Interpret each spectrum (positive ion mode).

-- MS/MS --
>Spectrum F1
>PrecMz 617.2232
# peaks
- 121.101,17 C9H13+
- 127.039,9 C6H7O3+
- 149.023,16 C8H5O3+
- 153.018,12 C7H5O4+
- 167.070,10 C9H11O3+
- 167.107,13 C10H15O2+
- 215.070,21 C13H11O3+
- 243.065,26 C14H11O4+
- 271.060,100 C15H11O5+
- 289.071,14 C15H13O6+
Annotation: Ion formula probably C31H37O13+. Estimated probability 0.82. CE 27.5.

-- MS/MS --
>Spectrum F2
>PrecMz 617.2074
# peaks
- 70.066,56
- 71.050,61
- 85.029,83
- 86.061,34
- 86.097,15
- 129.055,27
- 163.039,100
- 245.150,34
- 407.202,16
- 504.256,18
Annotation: Fragments with one fitting formula: 129.055 C6H9O3+, 86.097 C5H12N+, 86.061 C4H8NO+, 85.029 C4H5O2+. CE 27.5.

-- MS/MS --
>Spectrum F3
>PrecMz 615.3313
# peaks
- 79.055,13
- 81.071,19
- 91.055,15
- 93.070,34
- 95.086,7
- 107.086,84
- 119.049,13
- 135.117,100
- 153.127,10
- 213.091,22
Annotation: Candidate ion formulas, none certain: C38H47O7+ 0.64. Top candidate: [M+H]+ of C38H46O7. If C38H47O7+: fragments: 213.091 C14H13O2+, 153.127 C10H17O+, 135.117 C10H15+, 119.049 C8H7O+, 107.086 C8H11+, 95.086 C7H11+, 93.070 C7H9+, 91.055 C7H7+, 81.071 C6H9+, 79.055 C6H7+. CE 27.5.

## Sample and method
Organism listed for the study: Michelia maudiae
Mass spectrometer: Q Exactive
Dataset: Reference metabolome of Michelia maudiae, several tissues, redundant spectra removed
